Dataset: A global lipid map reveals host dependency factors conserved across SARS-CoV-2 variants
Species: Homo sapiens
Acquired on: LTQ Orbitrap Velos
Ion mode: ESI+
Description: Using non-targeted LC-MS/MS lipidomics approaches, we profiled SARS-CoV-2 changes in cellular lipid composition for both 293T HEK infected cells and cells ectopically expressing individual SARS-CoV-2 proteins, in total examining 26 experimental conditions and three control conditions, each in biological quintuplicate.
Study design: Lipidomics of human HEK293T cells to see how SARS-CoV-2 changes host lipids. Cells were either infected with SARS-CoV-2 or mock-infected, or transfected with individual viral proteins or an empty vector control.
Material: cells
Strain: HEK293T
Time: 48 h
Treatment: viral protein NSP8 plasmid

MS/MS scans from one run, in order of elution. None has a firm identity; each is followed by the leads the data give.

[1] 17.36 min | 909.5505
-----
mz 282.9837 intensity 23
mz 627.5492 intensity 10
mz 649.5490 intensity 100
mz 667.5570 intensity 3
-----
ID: A weak lead: PI 38:4, C47H83O13P, [M+Na]+. Another ion of the same compound would help confirm this.
Fragment ions: m/z 282.9837 C5H9NaO10P+

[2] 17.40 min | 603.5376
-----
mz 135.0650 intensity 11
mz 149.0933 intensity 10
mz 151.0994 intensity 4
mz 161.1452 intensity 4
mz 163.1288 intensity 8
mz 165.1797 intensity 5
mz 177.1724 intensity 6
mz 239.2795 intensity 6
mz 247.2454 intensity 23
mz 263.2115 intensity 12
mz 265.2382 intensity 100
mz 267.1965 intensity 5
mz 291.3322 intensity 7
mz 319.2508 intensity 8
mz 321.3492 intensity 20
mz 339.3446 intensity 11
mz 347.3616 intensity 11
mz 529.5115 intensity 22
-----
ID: Best ion formula, uncertain: C39H71O4+. Much of the strong signal is not assigned to this ion.

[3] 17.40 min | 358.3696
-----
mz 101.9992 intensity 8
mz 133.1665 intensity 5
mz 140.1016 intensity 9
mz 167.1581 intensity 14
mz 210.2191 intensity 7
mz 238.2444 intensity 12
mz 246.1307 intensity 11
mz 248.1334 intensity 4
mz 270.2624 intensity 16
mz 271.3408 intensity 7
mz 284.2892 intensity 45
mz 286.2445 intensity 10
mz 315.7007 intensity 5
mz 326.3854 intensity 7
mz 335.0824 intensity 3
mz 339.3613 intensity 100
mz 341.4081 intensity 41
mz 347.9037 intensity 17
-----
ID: Best ion formula, uncertain: C22H48NO2+.

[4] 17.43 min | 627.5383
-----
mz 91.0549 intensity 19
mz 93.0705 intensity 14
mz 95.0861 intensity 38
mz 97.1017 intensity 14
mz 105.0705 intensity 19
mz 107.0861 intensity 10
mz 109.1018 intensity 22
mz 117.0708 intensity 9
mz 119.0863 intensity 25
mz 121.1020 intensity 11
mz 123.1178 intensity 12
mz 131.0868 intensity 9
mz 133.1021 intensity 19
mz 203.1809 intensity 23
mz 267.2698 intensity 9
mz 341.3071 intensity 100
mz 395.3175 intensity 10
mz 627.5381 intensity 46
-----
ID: Best ion formula, uncertain: C41H71O4+.
Fragment ions: m/z 91.0549 C7H7+; m/z 93.0705 C7H9+; m/z 95.0861 C7H11+; m/z 97.1017 C7H13+; m/z 105.0705 C8H9+; m/z 107.0861 C8H11+; m/z 109.1018 C8H13+; m/z 117.0708 C9H9+; m/z 119.0863 C9H11+; m/z 121.1020 C9H13+; m/z 123.1178 C9H15+; m/z 131.0868 C10H11+; m/z 133.1021 C10H13+; m/z 203.1809 C15H23+; m/z 267.2698 C18H35O+; m/z 341.3071 C21H41O3+; m/z 395.3175 C24H43O4+; m/z 627.5381 C41H71O4+ precursor

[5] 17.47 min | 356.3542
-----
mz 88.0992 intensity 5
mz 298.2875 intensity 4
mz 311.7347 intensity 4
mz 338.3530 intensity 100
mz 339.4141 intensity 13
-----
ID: Composition C22H46NO2+; not identified further. Much of the strong signal is not assigned to this ion.

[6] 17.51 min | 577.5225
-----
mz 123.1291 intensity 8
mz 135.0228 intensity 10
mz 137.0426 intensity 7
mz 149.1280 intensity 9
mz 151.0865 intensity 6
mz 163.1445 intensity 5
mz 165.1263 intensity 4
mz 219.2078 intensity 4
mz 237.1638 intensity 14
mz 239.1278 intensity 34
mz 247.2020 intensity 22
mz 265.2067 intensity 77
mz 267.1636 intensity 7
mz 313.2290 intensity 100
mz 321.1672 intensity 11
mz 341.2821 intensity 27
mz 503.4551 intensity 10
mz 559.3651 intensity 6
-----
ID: Composition C37H69O4+; not identified further. This scan alone may not settle the call. Much of the strong signal is not assigned to this ion.

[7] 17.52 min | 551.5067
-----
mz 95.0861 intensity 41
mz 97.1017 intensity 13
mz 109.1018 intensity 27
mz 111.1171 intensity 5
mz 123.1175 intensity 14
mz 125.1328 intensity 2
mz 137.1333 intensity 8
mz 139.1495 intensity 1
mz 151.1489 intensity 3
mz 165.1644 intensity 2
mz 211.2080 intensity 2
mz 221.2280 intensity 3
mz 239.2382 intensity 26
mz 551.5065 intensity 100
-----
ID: Composition C35H67O4+; not identified further. Likely class: Glycerolipids.
Fragment ions: m/z 95.0861 C7H11+; m/z 97.1017 C7H13+; m/z 109.1018 C8H13+; m/z 111.1171 C8H15+; m/z 123.1175 C9H15+; m/z 125.1328 C9H17+; m/z 137.1333 C10H17+; m/z 151.1489 C11H19+; m/z 165.1644 C12H21+; m/z 221.2280 C16H29+; m/z 239.2382 C16H31O+; m/z 551.5065 C35H67O4+ precursor

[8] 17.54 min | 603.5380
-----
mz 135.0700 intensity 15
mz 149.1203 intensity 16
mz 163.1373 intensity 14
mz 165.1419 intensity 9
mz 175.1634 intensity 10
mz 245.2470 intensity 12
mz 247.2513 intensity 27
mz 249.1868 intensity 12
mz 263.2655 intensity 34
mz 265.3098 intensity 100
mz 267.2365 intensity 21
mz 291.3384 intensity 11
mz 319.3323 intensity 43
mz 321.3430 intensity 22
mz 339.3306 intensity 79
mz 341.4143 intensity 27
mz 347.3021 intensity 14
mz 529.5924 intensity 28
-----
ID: Best ion formula, uncertain: C39H71O4+. Much of the strong signal is not assigned to this ion.

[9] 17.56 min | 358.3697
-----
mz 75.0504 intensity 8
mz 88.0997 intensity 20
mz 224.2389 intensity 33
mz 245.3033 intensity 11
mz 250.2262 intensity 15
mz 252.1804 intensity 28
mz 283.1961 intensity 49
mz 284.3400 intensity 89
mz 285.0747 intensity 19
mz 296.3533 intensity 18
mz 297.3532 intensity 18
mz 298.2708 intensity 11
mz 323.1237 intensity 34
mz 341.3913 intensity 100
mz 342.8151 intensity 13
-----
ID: Best ion formula, uncertain: C22H48NO2+.

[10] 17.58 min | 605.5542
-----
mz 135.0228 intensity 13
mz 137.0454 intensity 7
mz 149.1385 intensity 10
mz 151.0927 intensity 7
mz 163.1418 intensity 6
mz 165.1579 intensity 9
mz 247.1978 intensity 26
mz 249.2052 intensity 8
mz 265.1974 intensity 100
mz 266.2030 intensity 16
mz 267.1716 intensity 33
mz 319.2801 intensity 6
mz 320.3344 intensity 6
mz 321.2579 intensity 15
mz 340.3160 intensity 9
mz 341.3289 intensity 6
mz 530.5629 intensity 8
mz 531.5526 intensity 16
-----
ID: Best ion formula, uncertain: C39H73O4+.
Fragment ions: m/z 265.1974 C20H25+; m/z 531.5526 C37H71O+ (loss of C2H2O3)

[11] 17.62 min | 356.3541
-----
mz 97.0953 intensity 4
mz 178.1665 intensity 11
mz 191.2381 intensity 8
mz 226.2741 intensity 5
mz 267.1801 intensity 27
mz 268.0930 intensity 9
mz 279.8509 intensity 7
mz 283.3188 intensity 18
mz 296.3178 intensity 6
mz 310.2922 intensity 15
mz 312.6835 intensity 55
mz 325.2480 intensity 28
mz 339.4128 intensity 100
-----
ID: Composition C22H46NO2+; not identified further.

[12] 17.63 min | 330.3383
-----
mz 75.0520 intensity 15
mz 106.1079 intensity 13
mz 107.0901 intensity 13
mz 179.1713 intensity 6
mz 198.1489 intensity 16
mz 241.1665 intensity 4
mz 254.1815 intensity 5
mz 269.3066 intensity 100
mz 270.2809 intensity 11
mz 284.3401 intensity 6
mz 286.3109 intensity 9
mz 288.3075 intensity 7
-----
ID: Composition C20H44NO2+; not identified further.

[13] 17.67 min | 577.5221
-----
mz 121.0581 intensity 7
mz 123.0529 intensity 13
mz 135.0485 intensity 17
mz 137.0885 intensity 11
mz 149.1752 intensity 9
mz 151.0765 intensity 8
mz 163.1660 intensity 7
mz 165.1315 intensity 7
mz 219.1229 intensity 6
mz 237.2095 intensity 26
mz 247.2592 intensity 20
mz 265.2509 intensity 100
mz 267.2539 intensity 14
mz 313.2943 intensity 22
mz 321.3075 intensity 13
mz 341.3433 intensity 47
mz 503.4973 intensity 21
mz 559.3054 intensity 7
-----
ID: Best ion formula, uncertain: C37H69O4+.

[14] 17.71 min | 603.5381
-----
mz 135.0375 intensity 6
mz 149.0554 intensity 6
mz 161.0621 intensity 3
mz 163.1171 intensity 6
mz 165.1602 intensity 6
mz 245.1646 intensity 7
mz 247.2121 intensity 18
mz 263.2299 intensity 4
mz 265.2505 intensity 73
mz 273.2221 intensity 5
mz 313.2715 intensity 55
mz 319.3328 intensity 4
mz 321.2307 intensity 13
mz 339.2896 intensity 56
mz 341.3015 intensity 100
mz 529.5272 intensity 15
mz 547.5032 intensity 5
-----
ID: Best ion formula, uncertain: C39H71O4+.

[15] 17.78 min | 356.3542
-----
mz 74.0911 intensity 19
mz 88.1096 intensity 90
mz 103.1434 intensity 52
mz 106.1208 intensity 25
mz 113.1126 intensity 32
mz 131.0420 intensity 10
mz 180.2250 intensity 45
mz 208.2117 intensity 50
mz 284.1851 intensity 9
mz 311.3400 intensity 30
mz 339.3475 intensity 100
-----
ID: Best ion formula, uncertain: C22H46NO2+.

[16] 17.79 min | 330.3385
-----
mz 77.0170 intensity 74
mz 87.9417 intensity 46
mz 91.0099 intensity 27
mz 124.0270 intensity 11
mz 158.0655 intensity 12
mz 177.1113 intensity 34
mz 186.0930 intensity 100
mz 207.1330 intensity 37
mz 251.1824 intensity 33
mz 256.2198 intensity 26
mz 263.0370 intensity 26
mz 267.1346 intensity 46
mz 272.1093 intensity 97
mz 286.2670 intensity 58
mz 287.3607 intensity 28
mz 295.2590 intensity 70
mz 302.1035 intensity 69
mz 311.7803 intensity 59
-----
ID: Composition C20H44NO2+; not identified further. Much of the strong signal is not assigned to this ion.

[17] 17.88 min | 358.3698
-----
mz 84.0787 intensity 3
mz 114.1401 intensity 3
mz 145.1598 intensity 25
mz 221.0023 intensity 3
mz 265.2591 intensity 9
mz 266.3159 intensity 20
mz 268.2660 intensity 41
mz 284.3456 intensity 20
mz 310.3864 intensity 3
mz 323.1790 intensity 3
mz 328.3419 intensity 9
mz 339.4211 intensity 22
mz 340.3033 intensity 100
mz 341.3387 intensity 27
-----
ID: Composition C22H48NO2+; not identified further.

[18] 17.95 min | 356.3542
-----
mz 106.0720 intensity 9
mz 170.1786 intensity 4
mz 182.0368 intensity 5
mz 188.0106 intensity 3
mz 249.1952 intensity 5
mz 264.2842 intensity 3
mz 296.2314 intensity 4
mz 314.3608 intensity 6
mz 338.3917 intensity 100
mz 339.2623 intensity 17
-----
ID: Best ion formula, uncertain: C22H46NO2+. Much of the strong signal is not assigned to this ion.

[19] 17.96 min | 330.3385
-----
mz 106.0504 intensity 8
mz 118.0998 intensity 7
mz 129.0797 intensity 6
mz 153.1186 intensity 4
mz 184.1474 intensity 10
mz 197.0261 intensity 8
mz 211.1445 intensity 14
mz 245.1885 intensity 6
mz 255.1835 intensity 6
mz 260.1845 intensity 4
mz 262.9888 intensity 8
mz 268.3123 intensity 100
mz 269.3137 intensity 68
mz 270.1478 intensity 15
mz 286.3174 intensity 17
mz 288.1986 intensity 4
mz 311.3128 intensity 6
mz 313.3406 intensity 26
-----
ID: Best ion formula, uncertain: C20H44NO2+. Much of the strong signal is not assigned to this ion.

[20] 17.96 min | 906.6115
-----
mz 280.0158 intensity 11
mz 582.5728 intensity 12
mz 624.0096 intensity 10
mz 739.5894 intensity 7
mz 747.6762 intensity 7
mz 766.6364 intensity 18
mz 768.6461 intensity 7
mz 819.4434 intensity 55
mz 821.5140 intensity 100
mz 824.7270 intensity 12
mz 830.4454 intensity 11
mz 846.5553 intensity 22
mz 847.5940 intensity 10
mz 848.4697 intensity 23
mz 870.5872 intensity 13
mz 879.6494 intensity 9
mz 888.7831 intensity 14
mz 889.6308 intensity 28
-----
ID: Best ion formula, uncertain: C47H89NO13P+. This scan alone may not settle the call.

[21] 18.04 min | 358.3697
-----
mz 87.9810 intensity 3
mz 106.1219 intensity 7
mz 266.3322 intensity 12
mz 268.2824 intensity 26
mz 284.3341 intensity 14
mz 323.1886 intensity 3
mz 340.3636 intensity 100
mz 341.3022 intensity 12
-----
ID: Best ion formula, uncertain: C22H48NO2+.

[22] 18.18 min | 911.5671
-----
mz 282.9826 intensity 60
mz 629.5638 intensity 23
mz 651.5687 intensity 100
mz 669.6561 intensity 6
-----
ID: A weak lead: PI 38:3, C47H85O13P, [M+Na]+.

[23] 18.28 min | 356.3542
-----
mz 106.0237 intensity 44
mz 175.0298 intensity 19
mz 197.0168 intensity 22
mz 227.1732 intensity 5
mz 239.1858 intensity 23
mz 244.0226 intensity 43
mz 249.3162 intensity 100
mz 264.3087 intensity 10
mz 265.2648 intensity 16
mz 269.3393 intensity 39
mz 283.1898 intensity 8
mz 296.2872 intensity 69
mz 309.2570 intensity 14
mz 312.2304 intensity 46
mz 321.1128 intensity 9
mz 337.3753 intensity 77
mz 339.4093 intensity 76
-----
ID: Composition C22H46NO2+; not identified further.

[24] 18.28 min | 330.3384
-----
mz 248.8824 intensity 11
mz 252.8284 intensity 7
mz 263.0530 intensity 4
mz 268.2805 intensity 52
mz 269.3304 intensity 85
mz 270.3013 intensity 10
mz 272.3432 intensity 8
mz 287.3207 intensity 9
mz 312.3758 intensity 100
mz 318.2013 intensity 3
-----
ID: Best ion formula, uncertain: C20H44NO2+. Much of the strong signal is not assigned to this ion.

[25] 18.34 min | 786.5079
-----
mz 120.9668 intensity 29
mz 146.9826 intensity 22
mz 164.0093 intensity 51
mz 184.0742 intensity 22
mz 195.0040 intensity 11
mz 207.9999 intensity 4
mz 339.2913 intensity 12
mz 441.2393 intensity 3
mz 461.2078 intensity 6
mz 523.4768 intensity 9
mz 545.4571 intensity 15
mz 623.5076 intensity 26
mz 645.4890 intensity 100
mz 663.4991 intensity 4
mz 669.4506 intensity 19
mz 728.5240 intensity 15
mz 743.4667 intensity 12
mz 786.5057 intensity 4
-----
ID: Best ion formula, uncertain: C43H74NNaO8P+. Likely class: Glycerophospholipids.
Fragment ions: m/z 146.9826 C2H5NaO4P+; m/z 164.0093 C2H8NNaO4P+; m/z 195.0040 C3H9NaO6P+; m/z 207.9999 C3H8NNaO6P+; m/z 339.2913 C21H39O3+; m/z 461.2078 C23H35NaO6P+; m/z 523.4768 C33H63O4+; m/z 545.4571 C33H62NaO4+; m/z 623.5076 C41H67O4+; m/z 645.4890 C41H66NaO4+; m/z 743.4667 C41H69NaO8P+ (loss of C2H5N); m/z 786.5057 C43H74NNaO8P+ precursor
